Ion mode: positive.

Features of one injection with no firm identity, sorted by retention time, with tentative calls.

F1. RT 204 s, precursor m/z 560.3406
80.0550 7
87.0442 10 C4H7O2+
89.0589 81 C4H9O2+
102.0677 10
111.0739 4
117.0891 5
124.0805 11
131.0711 7
133.0849 100 C6H13O3+
134.0899 8
146.0943 11
155.0977 46
168.1058 9
175.1000 5
177.1112 85 C8H17O4+
199.1252 37
217.1210 5 C14H17O2+
221.1379 61 C10H21O5+
243.1517 21
265.1659 11 C15H23NO3+•
309.1876 5
397.2446 4
485.2933 5
507.3711 4
557.3028 5
557.3196 5
558.3148 5
560.3331 11
ID: Tentative composition C28H50NO10+. A better scan would help confirm this.

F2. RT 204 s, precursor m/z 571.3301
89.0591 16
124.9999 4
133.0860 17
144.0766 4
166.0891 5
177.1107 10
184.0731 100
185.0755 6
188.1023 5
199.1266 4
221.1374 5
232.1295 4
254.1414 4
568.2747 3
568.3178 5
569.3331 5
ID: Fragments with one fitting formula: 133.0860 C6H13O3+, 89.0591 C4H9O2+. Often a marker: 133.0860 (polyethylene glycol unit), 89.0591 (polyethylene glycol unit); isomers are possible. No formula scored well. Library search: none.

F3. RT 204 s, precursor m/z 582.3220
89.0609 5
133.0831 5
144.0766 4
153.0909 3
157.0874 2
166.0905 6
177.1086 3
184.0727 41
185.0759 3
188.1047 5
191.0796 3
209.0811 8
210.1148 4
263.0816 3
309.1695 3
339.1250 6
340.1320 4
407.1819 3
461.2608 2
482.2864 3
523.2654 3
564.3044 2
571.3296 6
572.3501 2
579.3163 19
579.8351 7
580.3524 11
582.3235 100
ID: Fragments with one fitting formula: 153.0909 C9H13O2+, 144.0766 C5H10N3O2+. No formula scored well. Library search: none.

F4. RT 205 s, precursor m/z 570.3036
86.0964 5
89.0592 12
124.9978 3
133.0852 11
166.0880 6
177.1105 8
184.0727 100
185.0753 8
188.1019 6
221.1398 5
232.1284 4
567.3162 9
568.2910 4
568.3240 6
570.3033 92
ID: Fragments with one fitting formula: 133.0852 C6H13O3+, 89.0592 C4H9O2+. No formula scored well. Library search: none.

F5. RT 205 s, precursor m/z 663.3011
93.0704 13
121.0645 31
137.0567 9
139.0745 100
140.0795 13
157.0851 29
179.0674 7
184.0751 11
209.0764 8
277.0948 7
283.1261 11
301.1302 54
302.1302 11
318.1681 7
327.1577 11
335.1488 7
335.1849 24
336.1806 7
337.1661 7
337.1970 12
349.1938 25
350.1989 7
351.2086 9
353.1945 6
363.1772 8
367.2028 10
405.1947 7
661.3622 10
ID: Fragments with one fitting formula: 157.0851 C8H13O3+, 121.0645 C8H9O+. No formula scored well. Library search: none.

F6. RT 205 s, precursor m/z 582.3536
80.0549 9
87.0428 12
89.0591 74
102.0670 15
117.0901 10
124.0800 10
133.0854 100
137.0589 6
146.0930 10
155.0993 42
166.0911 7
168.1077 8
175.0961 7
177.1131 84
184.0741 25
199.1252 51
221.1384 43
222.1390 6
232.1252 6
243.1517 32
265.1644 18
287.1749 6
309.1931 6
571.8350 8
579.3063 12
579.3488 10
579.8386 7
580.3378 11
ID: Fragments with one fitting formula: 133.0854 C6H13O3+, 89.0591 C4H9O2+. Often a marker: 133.0854 (polyethylene glycol unit), 89.0591 (polyethylene glycol unit); isomers are possible. No formula scored well. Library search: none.

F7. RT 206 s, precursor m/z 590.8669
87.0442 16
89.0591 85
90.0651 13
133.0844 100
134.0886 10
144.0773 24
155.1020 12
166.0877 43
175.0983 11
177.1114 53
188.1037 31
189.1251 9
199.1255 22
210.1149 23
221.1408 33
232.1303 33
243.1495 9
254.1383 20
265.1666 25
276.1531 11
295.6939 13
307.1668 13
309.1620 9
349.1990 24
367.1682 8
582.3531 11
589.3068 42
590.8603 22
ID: Fragments with one fitting formula: 89.0591 C4H9O2+, 87.0442 C4H7O2+. Often a marker: 89.0591 (polyethylene glycol unit); isomers are possible. No formula scored well. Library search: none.

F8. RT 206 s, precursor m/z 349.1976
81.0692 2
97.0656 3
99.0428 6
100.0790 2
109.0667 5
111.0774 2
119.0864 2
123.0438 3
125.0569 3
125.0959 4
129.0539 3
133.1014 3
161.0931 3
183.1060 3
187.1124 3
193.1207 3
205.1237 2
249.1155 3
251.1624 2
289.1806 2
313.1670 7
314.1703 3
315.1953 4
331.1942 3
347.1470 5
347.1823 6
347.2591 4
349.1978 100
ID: Fragments with one fitting formula: 129.0539 C6H9O3+, 125.0959 C8H13O+, 123.0438 C7H7O2+, 81.0692 C6H9+. No formula scored well. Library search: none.

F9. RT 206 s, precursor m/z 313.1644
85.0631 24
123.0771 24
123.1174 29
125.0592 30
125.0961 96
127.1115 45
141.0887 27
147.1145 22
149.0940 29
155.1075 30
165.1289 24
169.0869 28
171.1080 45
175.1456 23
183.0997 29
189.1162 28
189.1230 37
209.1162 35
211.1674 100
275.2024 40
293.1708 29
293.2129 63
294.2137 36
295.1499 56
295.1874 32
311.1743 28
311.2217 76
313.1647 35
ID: Tentative composition C16H25O6+.

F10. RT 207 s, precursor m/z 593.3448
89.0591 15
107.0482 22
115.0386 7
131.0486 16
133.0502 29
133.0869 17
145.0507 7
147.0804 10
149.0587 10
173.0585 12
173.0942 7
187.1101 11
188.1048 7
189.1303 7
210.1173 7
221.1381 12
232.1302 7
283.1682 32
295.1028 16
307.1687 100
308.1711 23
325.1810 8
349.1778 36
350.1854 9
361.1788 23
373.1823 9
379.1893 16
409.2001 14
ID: Fragments with one fitting formula: 145.0507 C7H5N4+, 133.0502 C6H5N4+, 115.0386 C5H7O3+, 89.0591 C4H9O2+. Often a marker: 89.0591 (polyethylene glycol unit); isomers are possible. No formula scored well. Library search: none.

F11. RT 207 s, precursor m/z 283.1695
107.0481 100 C7H7O+
108.0535 14
133.0746 5
147.0790 5
189.1268 19 C13H17O+
283.1680 41 C19H23O2+ precursor
ID: Ion formula C19H23O2+; adduct and structure open. A better scan would help confirm this.

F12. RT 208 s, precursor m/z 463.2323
89.0590 32 C4H9O2+
102.0675 16
107.0495 100 C7H7O+
124.0819 19
131.0479 44 C9H7O+
133.0865 49 C6H13O3+
147.0791 21 C10H11O+
163.1147 14
173.0595 58 C11H9O2+
177.1130 15
179.0649 17
187.1102 16 C13H15O+
189.1271 31 C13H17O+
215.0655 14
221.1386 18 C10H21O5+
283.1698 78
284.1739 15
293.1514 19
305.1592 13 C14H25O7+
307.1662 61
331.1736 17 C16H27O7+
349.1793 86 C23H25O3+
373.1795 35 C25H25O3+
391.1889 26 C25H27O4+
407.2445 13
409.2045 16
461.2433 24
463.2311 55 C25H35O8+ precursor
ID: [M+H]+ of C25H34O8; probably OCC1OC(OC(CCCCc2ccc(O)cc2)CCc2ccc(O)cc2)C(O)C(O)C1O or a near isomer.
Candidates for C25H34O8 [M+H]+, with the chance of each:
OCC1OC(OC(CCCCc2ccc(O)cc2)CCc2ccc(O)cc2)C(O)C(O)C1O (0.19)
other (0.81)

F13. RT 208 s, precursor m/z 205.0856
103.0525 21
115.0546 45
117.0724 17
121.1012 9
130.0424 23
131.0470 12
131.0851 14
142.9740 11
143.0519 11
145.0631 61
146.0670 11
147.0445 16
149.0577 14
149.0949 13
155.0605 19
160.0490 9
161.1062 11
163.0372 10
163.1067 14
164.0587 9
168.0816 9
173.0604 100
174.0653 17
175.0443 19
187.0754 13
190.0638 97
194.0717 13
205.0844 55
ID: Ion formula C12H13O3+; adduct and structure open.

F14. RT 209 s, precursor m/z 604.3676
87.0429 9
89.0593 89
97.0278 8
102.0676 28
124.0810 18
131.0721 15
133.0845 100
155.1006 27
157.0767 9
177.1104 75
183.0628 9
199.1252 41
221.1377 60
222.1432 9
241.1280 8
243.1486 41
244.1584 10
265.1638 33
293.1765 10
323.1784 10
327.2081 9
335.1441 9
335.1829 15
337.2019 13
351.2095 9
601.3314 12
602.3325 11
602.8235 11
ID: Ion formula C30H54NO11+; adduct and structure open. A better scan would help confirm this.

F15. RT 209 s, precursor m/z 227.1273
79.0546 5 C6H7+
81.0723 7
83.0829 7
93.0699 6 C7H9+
95.0849 16 C7H11+
109.0670 6
109.1003 6 C8H13+
119.0855 8 C9H11+
121.1026 5
127.0757 13 C7H11O2+
127.1115 6 C8H15O+
133.1019 8
135.1156 24 C10H15+
136.1245 7
139.0762 8
145.1023 12
151.1138 8
163.1118 47 C11H15O+
164.1185 8 C11H16O+•
171.1011 5 C9H15O3+
181.1239 21
191.1479 7
208.1408 7
209.1160 80 C12H17O3+
209.1492 10
210.1225 12
211.1727 5
227.1267 100 C12H19O4+ precursor
ID: Ion C12H19O4+, likely [M+H]+ of C12H18O4; structure open. A better scan would help confirm this.

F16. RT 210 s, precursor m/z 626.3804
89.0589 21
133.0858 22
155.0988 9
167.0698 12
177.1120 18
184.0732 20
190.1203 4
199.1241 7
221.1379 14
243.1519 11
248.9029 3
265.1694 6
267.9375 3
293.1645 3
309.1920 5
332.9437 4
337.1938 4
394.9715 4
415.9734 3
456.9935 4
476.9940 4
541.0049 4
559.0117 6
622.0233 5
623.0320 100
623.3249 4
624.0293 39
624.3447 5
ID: Fragments with one fitting formula: 167.0698 C9H11O3+, 133.0858 C6H13O3+, 89.0589 C4H9O2+. Often a marker: 133.0858 (polyethylene glycol unit), 89.0589 (polyethylene glycol unit); isomers are possible. No formula scored well. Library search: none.

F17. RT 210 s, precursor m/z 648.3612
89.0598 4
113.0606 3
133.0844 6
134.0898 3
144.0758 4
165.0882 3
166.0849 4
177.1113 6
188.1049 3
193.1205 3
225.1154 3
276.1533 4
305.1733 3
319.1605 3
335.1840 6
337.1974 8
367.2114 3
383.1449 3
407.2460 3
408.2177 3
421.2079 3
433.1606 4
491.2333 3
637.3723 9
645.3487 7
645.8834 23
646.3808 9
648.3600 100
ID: Fragments with one fitting formula: 144.0758 C5H10N3O2+, 89.0598 C4H9O2+. Often a marker: 89.0598 (polyethylene glycol unit); isomers are possible. No formula scored well. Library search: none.

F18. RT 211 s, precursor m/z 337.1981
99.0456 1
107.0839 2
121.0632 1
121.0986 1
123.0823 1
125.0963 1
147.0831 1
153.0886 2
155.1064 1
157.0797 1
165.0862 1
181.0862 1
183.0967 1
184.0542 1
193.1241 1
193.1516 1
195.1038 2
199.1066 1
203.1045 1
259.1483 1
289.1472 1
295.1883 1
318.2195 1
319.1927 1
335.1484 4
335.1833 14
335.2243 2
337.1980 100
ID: Tentative composition C15H25N6O3+. A better scan would help confirm this.

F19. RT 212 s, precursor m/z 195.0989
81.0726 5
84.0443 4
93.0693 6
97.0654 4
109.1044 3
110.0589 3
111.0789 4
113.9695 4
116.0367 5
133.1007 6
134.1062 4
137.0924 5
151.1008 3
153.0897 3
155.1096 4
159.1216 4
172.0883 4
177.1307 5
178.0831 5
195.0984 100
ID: Tentative composition C9H16NaO3+. A better scan would help confirm this.
